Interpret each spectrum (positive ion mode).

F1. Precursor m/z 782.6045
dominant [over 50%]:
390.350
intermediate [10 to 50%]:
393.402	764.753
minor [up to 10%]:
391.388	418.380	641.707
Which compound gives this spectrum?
Likely the lipid PE 40:2 (C45H86NO8P, [M+H-H2O]+). This scan alone may not settle the call. RT = 61.7 min

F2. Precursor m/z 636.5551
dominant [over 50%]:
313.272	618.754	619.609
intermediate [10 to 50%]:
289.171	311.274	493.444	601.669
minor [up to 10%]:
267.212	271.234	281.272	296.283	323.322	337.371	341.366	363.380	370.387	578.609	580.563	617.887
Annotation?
Best ion formula, uncertain: C39H74NO5+. RT = 61.7 min

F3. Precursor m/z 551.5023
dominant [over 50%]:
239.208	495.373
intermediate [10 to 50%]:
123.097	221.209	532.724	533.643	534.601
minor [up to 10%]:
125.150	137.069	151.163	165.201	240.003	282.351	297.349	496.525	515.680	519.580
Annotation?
Composition C35H67O4+; not identified further. This scan alone may not settle the call. RT = 61.7 min

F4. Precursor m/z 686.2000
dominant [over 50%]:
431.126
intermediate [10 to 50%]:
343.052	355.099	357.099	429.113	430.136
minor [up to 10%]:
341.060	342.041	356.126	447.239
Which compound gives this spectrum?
Reads as siloxane background ion. This scan alone may not settle the call. RT = 61.7 min

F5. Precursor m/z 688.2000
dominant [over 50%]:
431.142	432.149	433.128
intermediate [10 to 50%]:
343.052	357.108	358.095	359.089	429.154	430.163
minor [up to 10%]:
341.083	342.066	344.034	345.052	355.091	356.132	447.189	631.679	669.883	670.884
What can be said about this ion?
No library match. Candidate ion formulas, none certain: C36H34NO13+, score 0.13. RT = 61.7 min

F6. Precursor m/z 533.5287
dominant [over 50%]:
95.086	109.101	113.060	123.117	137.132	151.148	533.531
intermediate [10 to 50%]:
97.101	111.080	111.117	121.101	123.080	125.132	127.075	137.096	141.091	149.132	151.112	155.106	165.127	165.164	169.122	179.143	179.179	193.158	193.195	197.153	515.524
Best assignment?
Likely formula C36H68O2 ([M+H]+, ion C36H69O2+). RT = 61.8 min.
Peaks: 533.531 precursor; 197.153 C12H21O2+; 193.195 C14H25+; 193.158 C13H21O+; 179.179 C13H23+; 179.143 C12H19O+; 169.122 C10H17O2+; 165.164 C12H21+; 165.127 C11H17O+; 155.106 C9H15O2+; 151.148 C11H19+; 151.112 C10H15O+; 149.132 C11H17+; 141.091 C8H13O2+; 137.132 C10H17+; 137.096 C9H13O+; 127.075 C7H11O2+; 125.132 C9H17+; 123.117 C9H15+; 123.080 C8H11O+; 121.101 C9H13+; 113.060 C6H9O2+; 111.117 C8H15+; 111.080 C7H11O+; 109.101 C8H13+; 97.101 C7H13+; 95.086 C7H11+

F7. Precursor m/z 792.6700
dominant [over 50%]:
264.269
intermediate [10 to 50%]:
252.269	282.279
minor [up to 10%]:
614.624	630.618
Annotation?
Likely the lipid HexCer 42:2;O2 (C48H91NO8, [M+H-H2O]+). RT = 61.9 min.
Peaks: 614.624 C42H80NO+; 282.279 C18H36NO+; 264.269 C18H34N+; 252.269 C17H34N+

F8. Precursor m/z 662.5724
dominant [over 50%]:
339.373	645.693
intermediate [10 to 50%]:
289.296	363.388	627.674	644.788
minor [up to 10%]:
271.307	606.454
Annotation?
Composition C41H76NO5+; not identified further. This scan alone may not settle the call. Some main peaks are unassigned, so the spectrum may be mixed. RT = 61.9 min

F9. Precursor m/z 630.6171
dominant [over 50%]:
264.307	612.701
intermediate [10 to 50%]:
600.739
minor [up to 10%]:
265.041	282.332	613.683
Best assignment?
Reads as inorganic or metal-containing ion. RT = 61.9 min

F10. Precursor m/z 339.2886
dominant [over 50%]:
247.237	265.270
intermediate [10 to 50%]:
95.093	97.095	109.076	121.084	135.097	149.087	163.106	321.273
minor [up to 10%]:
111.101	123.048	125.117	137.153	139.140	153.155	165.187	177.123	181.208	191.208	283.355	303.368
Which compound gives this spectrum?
Composition C21H39O3+; not identified further. This scan alone may not settle the call. Some main peaks are unassigned, so the spectrum may be mixed. RT = 61.9 min

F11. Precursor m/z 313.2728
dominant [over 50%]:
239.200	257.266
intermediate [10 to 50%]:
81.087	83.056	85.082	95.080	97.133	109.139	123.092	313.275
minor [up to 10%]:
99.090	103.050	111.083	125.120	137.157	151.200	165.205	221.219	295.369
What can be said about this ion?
Composition C19H37O3+; not identified further. This scan alone may not settle the call. Some main peaks are unassigned, so the spectrum may be mixed. RT = 61.9 min

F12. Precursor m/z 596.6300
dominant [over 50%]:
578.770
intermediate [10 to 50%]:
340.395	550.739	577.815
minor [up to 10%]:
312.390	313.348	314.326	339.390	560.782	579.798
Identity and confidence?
Reads as inorganic or metal-containing ion. This scan alone may not settle the call. RT = 62.0 min

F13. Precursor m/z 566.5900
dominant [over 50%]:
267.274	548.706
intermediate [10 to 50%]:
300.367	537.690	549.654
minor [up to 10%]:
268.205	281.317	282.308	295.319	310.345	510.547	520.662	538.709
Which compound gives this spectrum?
Best ion formula, uncertain: C37H76NO2+. This scan alone may not settle the call. RT = 62.0 min

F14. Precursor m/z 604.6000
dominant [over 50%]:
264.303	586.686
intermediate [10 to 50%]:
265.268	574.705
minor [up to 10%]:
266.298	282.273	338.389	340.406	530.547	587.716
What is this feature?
Composition C40H78NO2+; not identified further. This scan alone may not settle the call. Some main peaks are unassigned, so the spectrum may be mixed. RT = 62.0 min

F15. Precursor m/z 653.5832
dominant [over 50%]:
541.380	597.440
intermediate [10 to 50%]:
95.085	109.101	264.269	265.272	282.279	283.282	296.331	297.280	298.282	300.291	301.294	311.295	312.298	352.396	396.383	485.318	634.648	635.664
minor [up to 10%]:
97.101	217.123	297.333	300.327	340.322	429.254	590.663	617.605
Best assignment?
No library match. Formula: undetermined. Fragments with one fitting formula: 109.101 C8H13+, 97.101 C7H13+, 95.085 C7H11+. RT = 62.0 min

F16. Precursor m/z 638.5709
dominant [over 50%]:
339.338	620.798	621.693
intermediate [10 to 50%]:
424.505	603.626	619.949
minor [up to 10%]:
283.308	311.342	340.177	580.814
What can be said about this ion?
Composition C39H76NO5+; not identified further. This scan alone may not settle the call. Some main peaks are unassigned, so the spectrum may be mixed. RT = 62.1 min

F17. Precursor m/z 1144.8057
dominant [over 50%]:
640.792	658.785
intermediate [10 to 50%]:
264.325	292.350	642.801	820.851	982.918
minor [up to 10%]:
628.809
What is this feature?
Best ion formula, uncertain: C62H114NO17+. This scan alone may not settle the call. RT = 62.1 min

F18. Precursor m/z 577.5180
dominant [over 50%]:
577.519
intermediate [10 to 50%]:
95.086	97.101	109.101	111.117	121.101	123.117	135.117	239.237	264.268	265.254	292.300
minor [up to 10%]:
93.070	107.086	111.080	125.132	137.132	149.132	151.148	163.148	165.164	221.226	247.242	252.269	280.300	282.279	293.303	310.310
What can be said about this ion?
Composition C37H69O4+; not identified further. Class: Glycerolipids. RT = 62.1 min.
Peaks: 577.519 precursor; 247.242 C18H31+; 239.237 C16H31O+; 221.226 C16H29+; 165.164 C12H21+; 163.148 C12H19+; 151.148 C11H19+; 149.132 C11H17+; 137.132 C10H17+; 135.117 C10H15+; 125.132 C9H17+; 123.117 C9H15+; 121.101 C9H13+; 111.117 C8H15+; 111.080 C7H11O+; 109.101 C8H13+; 107.086 C8H11+; 97.101 C7H13+; 95.086 C7H11+; 93.070 C7H9+

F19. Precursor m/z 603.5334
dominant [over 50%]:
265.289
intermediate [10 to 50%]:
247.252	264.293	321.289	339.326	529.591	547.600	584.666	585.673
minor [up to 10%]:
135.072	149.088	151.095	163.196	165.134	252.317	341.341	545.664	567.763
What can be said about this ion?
Best ion formula, uncertain: C39H71O4+. RT = 62.1 min

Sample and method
Source: Homo sapiens
Mass spectrometer: LTQ Orbitrap Velos
Study design: Lipidomics of primary human airway epithelial cells infected with icMERS-CoV or mock-infected, sampled over a 0-48 h time course. The study asks how the host lipid profile changes during coronavirus infection.
Preparation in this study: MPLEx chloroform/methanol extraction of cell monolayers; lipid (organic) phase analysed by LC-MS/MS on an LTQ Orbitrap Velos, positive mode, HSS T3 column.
Run details: method: lipidomics LC-MS/MS positive mode, HSS T3 column, LTQ Orbitrap Velos; material: primary human airway epithelial cells; time: 36 h; treatment: mock infection
Dataset: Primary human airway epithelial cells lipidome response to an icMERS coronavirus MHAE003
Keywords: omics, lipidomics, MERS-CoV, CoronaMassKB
